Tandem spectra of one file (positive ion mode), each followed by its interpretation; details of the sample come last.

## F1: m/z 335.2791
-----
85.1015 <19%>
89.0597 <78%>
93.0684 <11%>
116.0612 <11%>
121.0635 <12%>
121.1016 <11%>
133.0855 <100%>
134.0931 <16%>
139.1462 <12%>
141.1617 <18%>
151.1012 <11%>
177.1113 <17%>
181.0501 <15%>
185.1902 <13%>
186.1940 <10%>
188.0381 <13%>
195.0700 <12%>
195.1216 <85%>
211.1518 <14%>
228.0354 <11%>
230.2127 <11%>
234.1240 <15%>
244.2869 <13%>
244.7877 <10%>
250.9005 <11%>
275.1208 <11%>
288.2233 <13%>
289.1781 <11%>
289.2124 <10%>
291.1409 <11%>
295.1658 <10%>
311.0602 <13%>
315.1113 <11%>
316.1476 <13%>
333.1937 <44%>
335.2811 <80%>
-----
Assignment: Tentative composition C18H39O5+. RT = 6.7 min

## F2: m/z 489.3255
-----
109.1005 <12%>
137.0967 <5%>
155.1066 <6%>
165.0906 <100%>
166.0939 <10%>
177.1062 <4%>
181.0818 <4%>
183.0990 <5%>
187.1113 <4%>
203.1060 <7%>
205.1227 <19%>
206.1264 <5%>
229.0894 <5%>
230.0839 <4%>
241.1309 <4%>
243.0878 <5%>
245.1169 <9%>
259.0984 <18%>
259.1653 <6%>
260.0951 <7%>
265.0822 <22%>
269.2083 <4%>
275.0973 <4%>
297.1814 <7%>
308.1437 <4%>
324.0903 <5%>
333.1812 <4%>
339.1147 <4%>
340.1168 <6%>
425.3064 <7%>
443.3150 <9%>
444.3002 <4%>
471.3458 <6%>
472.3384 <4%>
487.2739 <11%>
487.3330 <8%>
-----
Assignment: Low-mass fragments fit 137.0967 C9H13O+, 109.1005 C8H13+. No formula scored well. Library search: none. RT = 6.7 min

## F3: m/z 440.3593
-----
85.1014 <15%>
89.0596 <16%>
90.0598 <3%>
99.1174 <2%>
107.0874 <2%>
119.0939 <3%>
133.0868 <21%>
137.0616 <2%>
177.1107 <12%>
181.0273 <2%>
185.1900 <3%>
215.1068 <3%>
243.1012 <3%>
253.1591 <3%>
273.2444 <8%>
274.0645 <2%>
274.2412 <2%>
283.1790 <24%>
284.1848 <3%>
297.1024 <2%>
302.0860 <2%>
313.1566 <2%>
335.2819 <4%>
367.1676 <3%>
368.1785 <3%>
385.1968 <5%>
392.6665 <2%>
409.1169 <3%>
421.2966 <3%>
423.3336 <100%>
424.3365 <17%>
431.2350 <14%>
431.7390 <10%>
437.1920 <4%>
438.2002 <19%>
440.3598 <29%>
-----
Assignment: Neutral losses: NH3 to 423.3336. Low-mass fragments fit 89.0596 C4H9O2+, 85.1014 C6H13+. No formula scored well. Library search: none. RT = 6.8 min

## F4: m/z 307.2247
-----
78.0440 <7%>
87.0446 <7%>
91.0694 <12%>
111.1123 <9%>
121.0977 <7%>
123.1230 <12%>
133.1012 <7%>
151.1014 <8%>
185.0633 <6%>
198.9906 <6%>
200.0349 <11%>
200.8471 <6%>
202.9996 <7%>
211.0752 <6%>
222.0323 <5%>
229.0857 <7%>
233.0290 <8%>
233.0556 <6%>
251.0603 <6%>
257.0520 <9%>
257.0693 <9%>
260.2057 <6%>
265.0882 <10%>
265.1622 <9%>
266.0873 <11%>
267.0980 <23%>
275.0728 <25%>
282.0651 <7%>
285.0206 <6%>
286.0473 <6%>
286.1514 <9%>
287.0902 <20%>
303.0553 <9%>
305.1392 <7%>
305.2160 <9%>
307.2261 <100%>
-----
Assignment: Low-mass fragments fit 87.0446 C4H7O2+. No formula scored well. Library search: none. RT = 7.4 min

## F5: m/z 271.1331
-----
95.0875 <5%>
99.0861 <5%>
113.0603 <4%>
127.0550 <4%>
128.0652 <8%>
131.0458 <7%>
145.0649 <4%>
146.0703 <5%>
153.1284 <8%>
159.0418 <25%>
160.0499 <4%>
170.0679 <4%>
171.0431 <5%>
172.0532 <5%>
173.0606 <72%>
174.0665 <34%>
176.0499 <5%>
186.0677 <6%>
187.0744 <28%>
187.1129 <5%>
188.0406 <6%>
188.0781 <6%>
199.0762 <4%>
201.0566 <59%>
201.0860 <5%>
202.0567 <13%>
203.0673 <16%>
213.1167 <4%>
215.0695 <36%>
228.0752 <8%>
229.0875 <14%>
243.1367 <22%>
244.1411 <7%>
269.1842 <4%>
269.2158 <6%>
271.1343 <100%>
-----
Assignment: The ion is C17H19O3+. This scan alone may not settle the call. RT = 6.9 min.
Peaks:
- 113.0603 = C6H9O2+
- 127.0550 = C10H7+
- 145.0649 = C10H9O+
- 171.0431 = C11H7O2+
- 173.0606 = C11H9O2+ (C6H10O lost)
- 187.0744 = C12H11O2+ (C5H8O lost)
- 199.0762 = C13H11O2+ (C4H8O lost)
- 215.0695 = C13H11O3+ (C4H8 lost)
- 243.1367 = C16H19O2+ (CO lost)
- 271.1343 = C17H19O3+ (precursor)

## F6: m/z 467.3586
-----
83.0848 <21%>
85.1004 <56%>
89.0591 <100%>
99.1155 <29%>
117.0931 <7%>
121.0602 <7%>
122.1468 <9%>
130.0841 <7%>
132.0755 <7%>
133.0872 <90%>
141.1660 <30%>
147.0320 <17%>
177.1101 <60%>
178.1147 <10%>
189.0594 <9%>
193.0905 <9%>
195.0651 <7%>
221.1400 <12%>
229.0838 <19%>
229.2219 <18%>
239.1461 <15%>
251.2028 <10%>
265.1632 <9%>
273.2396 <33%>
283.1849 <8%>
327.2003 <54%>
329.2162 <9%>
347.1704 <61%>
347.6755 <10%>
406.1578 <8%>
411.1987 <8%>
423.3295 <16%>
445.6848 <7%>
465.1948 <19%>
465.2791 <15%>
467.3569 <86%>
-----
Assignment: Likely formula C24H50O8 ([M+H]+, ion C24H51O8+). RT = 6.8 min

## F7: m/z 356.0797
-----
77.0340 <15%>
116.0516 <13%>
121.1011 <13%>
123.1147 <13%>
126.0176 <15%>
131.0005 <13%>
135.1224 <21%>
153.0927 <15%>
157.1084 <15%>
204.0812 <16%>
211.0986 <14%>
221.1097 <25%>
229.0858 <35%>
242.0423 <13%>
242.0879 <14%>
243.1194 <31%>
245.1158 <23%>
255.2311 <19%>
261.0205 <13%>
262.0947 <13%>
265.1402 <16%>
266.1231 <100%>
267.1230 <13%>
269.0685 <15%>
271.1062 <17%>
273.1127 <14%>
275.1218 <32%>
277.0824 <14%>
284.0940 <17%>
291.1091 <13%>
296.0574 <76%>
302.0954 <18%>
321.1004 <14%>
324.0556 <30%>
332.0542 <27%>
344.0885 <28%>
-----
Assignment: Neutral losses: C2H4O2 to 296.0574. Low-mass fragments fit 121.1011 C9H13+. No formula scored well. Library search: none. RT = 7.2 min

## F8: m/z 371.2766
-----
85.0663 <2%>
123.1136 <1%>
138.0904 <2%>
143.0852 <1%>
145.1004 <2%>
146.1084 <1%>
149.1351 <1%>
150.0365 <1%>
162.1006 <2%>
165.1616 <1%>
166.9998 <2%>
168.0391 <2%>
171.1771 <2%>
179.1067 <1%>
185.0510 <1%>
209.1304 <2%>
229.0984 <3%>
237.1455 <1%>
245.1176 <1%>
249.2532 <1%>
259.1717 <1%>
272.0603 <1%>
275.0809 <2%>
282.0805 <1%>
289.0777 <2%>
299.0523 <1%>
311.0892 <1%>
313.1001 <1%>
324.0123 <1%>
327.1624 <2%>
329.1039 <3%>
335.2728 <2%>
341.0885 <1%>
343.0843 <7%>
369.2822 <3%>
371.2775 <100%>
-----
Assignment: Low-mass fragments fit 145.1004 C11H13+, 143.0852 C11H11+. No formula scored well. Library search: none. RT = 7.4 min

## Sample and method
Sample origin: Citrus sinensis
Acquired on: maXis 4G
Preparation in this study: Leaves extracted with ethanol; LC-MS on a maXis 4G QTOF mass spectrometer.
Extract: ethanol
Material: leaf
Method: maXis 4G LC-MS
Project: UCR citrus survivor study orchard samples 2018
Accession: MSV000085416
